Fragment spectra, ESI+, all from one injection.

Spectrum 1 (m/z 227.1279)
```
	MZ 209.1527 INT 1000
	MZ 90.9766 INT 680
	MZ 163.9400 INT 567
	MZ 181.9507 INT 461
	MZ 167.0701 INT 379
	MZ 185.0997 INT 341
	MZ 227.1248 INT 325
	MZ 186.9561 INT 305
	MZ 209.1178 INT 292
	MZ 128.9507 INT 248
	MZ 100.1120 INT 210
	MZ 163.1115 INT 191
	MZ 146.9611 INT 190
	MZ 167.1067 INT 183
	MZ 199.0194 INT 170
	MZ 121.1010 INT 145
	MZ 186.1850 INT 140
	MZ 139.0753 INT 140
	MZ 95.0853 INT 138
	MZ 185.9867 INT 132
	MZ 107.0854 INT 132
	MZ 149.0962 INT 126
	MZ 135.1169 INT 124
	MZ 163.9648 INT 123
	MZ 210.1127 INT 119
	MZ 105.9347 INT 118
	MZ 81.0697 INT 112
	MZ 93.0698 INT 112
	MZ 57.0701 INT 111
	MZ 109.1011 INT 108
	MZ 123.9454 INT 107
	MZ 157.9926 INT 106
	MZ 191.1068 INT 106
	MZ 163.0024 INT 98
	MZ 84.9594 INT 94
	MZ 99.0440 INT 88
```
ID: Composition C12H19O4+; not identified further. This scan alone may not settle the call. Much of the strong signal is not assigned to this ion. RT 4.4 min.

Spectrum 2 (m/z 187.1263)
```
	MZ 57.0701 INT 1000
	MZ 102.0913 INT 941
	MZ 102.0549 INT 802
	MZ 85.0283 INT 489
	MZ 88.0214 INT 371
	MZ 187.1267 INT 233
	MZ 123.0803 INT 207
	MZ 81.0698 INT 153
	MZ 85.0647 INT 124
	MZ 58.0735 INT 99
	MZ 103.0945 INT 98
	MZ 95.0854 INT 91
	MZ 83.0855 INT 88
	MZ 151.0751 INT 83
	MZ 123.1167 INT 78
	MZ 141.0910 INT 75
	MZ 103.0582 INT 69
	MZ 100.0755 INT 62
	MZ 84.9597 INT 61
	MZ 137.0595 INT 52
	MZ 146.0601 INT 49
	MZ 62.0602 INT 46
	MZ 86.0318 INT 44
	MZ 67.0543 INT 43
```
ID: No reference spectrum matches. No confident formula. Small ions: 123.1167 C9H15+, 95.0854 C7H11+, 83.0855 C6H11+, 81.0698 C6H9+, 57.0701 C4H9+. RT 4.4 min.

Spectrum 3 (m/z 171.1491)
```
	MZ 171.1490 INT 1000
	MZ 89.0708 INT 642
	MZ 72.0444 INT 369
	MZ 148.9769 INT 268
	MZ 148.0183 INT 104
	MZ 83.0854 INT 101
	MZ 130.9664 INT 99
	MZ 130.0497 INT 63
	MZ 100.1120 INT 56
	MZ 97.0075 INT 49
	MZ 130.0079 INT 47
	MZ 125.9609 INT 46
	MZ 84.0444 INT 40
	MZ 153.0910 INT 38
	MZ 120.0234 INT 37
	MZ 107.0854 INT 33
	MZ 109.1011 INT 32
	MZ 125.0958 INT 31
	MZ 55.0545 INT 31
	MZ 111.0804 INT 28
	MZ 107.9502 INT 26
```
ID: [M+H]+ of C9H18N2O; a weak lead is 3-Cyclohexyl-1,1-dimethylurea, CN(C)C(=O)NC1CCCCC1 or something close to it. RT 4.4 min.
Annotated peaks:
m/z 55.0545 C4H7+
m/z 72.0444 C3H6NO+ (loss of C6H13N)
m/z 83.0854 C6H11+ (loss of C3H8N2O)
m/z 84.0444 C4H6NO+ (loss of C5H13N)
m/z 89.0708 C3H9N2O+ (loss of C6H10)
m/z 100.1120 C6H14N+ (loss of C3H5NO)
m/z 107.0854 C8H11+ (loss of CH8N2O)
m/z 109.1011 C8H13+ (loss of CH6N2O)
m/z 111.0804 C7H11O+ (loss of C2H8N2)
m/z 125.0958 C8H13O+ (loss of CH6N2)
m/z 171.1490 C9H19N2O+ (precursor)
Ranked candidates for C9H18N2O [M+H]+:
48% 3-Cyclohexyl-1,1-dimethylurea, CN(C)C(=O)NC1CCCCC1
52% something else

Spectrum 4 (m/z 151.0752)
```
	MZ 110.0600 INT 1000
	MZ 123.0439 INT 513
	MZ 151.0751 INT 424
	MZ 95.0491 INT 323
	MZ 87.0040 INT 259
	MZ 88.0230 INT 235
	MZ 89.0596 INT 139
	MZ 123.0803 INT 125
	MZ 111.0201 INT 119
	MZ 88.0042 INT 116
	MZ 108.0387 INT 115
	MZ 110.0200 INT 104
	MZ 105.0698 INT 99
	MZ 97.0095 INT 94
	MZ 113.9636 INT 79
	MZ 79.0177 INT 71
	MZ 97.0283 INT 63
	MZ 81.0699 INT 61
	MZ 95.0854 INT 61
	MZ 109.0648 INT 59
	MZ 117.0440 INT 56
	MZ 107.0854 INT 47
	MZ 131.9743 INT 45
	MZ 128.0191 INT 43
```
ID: Composition C9H11O2+; not identified further. Much of the strong signal is not assigned to this ion. RT 4.5 min.

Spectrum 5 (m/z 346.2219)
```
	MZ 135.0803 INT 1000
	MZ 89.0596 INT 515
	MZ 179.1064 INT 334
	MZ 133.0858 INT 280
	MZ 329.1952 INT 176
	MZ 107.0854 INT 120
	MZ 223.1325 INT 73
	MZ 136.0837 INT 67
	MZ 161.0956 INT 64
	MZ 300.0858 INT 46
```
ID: [M+NH4]+ of C17H28O6; a weak lead is Cc1ccc(OCCOCCOCCOCCOCCO)cc1 or something close to it. RT 4.5 min.
Annotated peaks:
m/z 89.0596 C4H9O2+
m/z 107.0854 C8H11+
m/z 133.0858 C6H13O3+
m/z 135.0803 C9H11O+
m/z 161.0956 C11H13O+
m/z 179.1064 C11H15O2+
m/z 329.1952 C17H29O6+ (loss of NH3)
Ranked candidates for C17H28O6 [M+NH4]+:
33% Cc1ccc(OCCOCCOCCOCCOCCO)cc1
4% Cc1cccc(OCCOCCOCCOCCOCCO)c1 (in silico)
3% Cc1ccccc1OCCOCCOCCOCCOCCO (in silico)
60% something else

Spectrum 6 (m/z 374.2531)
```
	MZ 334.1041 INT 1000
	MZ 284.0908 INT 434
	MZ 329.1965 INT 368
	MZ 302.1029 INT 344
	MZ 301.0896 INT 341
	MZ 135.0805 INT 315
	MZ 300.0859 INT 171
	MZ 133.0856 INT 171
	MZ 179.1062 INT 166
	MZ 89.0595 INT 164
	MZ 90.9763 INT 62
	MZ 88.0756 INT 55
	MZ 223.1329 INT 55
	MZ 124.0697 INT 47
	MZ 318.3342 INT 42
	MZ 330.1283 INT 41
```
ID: Composition C19H36NO6+; not identified further. This scan alone may not settle the call. Much of the strong signal is not assigned to this ion. RT 4.5 min.

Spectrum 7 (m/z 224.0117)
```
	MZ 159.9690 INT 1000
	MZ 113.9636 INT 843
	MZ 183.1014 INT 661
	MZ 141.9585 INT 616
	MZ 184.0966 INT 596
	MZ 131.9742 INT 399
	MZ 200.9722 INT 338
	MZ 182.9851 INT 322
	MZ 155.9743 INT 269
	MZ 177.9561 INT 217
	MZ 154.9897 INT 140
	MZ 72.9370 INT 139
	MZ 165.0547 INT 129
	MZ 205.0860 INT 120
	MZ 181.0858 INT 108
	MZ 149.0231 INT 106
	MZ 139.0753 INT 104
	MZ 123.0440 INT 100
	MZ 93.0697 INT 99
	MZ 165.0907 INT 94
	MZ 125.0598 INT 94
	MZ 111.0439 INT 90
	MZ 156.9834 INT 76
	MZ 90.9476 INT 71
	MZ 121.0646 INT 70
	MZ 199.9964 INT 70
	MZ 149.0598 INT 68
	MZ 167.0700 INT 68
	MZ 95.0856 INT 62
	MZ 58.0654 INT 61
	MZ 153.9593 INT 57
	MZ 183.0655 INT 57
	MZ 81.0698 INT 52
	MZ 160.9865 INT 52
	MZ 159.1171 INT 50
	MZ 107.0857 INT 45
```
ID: Likely iron adduct ion: FeC7H10N3O2+. RT 4.5 min.

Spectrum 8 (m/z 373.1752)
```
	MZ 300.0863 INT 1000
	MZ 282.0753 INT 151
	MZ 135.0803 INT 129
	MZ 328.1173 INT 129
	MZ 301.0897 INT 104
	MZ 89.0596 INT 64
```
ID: Best ion formula, uncertain: C20H25N2O5+. Another ion of the same compound would help confirm this. RT 4.5 min.
Annotated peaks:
m/z 135.0803 C9H11O+
m/z 300.0863 C16H14NO5+ (loss of C4H11N)
m/z 328.1173 C18H18NO5+ (loss of C2H7N)

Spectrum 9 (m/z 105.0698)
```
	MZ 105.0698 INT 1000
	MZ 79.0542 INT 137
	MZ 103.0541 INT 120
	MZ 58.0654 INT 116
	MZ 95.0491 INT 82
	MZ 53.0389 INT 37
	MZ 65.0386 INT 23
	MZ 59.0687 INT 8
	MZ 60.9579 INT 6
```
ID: Composition C8H9+; not identified further. RT 4.6 min.

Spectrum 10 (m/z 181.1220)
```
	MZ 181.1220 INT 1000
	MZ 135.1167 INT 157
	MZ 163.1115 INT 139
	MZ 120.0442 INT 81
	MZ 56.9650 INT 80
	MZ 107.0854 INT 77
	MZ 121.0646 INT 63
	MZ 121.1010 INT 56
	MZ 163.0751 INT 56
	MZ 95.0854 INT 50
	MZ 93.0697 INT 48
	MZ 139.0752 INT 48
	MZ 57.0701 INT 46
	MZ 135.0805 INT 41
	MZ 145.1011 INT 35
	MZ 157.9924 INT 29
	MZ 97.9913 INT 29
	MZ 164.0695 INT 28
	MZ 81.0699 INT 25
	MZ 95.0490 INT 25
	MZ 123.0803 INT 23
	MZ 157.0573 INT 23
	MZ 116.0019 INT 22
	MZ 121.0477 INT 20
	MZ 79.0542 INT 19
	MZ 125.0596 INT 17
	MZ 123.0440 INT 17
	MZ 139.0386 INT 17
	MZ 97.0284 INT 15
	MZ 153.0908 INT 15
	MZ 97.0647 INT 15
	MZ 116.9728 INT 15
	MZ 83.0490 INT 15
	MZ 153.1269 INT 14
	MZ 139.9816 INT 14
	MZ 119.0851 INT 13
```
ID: [M+H]+ of C11H16O2; best candidate, uncertain: Dihydroactinidiolide, CC1(C)CCCC2(C)OC(=O)C=C12. RT 4.6 min.
Annotated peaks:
m/z 57.0701 C4H9+
m/z 79.0542 C6H7+
m/z 81.0699 C6H9+
m/z 83.0490 C5H7O+ (loss of C6H10O)
m/z 93.0697 C7H9+ (loss of C4H8O2)
m/z 95.0490 C6H7O+ (loss of C5H10O)
m/z 95.0854 C7H11+ (loss of C4H6O2)
m/z 97.0284 C5H5O2+ (loss of C6H12)
m/z 97.0647 C6H9O+ (loss of C5H8O)
m/z 107.0854 C8H11+ (loss of C3H6O2)
m/z 119.0851 C9H11+ (loss of C2H6O2)
m/z 121.0646 C8H9O+ (loss of C3H8O)
m/z 121.1010 C9H13+ (loss of C2H4O2)
m/z 123.0440 C7H7O2+ (loss of C4H10)
m/z 123.0803 C8H11O+ (loss of C3H6O)
m/z 125.0596 C7H9O2+ (loss of C4H8)
m/z 135.0805 C9H11O+ (loss of C2H6O)
m/z 135.1167 C10H15+ (loss of CH2O2)
m/z 139.0752 C8H11O2+ (loss of C3H6)
m/z 145.1011 C11H13+ (loss of 2 H2O)
m/z 153.0908 C9H13O2+ (loss of C2H4)
m/z 153.1269 C10H17O+ (loss of CO)
m/z 163.1115 C11H15O+ (loss of H2O)
m/z 181.1220 C11H17O2+ (precursor)
Ranked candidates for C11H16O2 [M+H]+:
58% Dihydroactinidiolide, CC1(C)CCCC2(C)OC(=O)C=C12
3% 6,6,8-trimethyl-2-oxabicyclo[3.3.1]non-7-en-3-one, CC1=CC(C)(C)C2CC(=O)OC1C2
3% 5-(but-3-en-1-yl)-3-propylfuran-2(5H)-one, C=CCCC1C=C(CCC)C(=O)O1
36% something else

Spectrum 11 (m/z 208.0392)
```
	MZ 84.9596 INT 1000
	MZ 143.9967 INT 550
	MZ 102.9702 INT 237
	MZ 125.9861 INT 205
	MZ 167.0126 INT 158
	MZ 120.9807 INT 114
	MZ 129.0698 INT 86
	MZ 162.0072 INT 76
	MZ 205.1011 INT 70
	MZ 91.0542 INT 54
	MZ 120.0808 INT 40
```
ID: Likely calcium adduct ion: CaC7H10N3O2+. RT 4.6 min.

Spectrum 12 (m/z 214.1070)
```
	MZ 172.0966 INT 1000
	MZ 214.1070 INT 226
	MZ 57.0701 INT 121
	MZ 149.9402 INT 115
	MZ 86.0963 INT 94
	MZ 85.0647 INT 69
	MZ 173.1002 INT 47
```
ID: Ion C10H16NO4+, likely [M+H]+ of C10H15NO4; structure open. RT 4.7 min.
Annotated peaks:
m/z 57.0701 C4H9+
m/z 85.0647 C5H9O+
m/z 86.0963 C5H12N+
m/z 172.0966 C8H14NO3+ (loss of C2H2O)
m/z 214.1070 C10H16NO4+ (precursor)

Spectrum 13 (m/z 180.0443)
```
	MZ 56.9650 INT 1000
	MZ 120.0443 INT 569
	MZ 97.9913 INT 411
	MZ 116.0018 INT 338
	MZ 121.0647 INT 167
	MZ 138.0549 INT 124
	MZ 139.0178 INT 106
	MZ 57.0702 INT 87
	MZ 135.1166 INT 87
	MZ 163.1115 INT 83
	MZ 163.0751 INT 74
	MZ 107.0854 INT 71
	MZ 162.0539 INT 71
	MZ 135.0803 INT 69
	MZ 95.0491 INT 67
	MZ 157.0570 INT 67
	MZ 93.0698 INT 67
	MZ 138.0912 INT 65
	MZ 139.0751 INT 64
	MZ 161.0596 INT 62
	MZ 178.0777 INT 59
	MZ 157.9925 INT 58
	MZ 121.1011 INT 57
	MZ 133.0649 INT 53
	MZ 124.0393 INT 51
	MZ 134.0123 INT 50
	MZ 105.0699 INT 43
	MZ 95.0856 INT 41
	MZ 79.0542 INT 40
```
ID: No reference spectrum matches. No confident formula. Small ions: 57.0702 C4H9+. RT 4.7 min.

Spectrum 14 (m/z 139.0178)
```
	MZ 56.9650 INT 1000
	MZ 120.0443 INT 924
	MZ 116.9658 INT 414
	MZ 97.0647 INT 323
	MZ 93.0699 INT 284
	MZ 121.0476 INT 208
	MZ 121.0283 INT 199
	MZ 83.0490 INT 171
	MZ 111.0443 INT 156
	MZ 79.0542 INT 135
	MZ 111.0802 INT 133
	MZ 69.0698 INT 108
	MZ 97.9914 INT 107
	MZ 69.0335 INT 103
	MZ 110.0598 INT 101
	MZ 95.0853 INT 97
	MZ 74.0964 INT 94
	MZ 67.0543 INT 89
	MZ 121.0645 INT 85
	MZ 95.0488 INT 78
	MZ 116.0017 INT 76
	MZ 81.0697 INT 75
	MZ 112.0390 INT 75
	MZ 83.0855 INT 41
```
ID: Likely calcium adduct ion: CaC4H7N2O+. This scan alone may not settle the call. RT 4.7 min.

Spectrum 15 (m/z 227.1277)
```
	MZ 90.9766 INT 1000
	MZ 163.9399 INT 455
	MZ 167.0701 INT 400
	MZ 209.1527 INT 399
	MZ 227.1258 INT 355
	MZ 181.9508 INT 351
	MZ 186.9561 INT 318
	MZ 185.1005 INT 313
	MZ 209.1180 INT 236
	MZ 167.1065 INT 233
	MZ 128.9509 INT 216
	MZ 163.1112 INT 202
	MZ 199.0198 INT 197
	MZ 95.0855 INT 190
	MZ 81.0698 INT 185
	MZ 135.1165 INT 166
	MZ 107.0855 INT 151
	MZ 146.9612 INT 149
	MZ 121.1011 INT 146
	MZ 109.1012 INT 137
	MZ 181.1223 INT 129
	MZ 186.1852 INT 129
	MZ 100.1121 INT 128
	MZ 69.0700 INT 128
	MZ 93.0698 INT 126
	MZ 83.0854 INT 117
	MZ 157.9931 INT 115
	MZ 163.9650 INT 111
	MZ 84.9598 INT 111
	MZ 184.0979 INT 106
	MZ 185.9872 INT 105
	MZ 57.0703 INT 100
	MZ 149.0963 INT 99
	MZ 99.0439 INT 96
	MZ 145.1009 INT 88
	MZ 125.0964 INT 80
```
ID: Composition C12H19O4+; not identified further. This scan alone may not settle the call. Much of the strong signal is not assigned to this ion. RT 4.7 min.

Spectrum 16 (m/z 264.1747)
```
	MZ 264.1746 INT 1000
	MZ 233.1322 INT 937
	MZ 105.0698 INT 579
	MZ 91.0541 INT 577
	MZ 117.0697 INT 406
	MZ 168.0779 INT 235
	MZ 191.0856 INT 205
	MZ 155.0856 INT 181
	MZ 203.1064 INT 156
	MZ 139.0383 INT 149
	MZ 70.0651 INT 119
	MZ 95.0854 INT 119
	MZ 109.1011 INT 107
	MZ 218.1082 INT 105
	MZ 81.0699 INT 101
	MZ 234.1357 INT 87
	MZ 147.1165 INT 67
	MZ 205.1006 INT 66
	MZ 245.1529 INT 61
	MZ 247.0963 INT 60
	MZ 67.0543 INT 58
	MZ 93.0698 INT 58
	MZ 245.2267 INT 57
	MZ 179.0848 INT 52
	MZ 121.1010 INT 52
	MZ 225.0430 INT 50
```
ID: [M+H]+ of C19H21N, probably Nortriptyline, CNCCC=C1c2ccccc2CCc2ccccc21. Likely class: Dibenzocycloheptenes. RT 4.7 min.
Annotated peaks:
m/z 67.0543 C5H7+
m/z 70.0651 C4H8N+
m/z 81.0699 C6H9+
m/z 91.0541 C7H7+ benzyl/tropylium
m/z 93.0698 C7H9+
m/z 95.0854 C7H11+
m/z 105.0698 C8H9+
m/z 109.1011 C8H13+
m/z 117.0697 C9H9+
m/z 121.1010 C9H13+
m/z 147.1165 C11H15+
m/z 155.0856 C12H11+
m/z 179.0848 C14H11+ (loss of C5H11N)
m/z 191.0856 C15H11+ (loss of C4H11N)
m/z 205.1006 C16H13+ from *C=C1c2ccccc2CCc2ccccc21
m/z 218.1082 C17H14+•
m/z 233.1322 C18H17+ (loss of CH5N)
m/z 264.1746 C19H22N+ (precursor)
Ranked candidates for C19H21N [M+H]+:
71% Nortriptyline, CNCCC=C1c2ccccc2CCc2ccccc21
29% something else

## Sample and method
Mass spectrometer: Q Exactive
Extract: ethyl acetate
Run type: standard
Method: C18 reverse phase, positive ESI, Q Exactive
Project: Chemical and Genetic Fungal Diversity
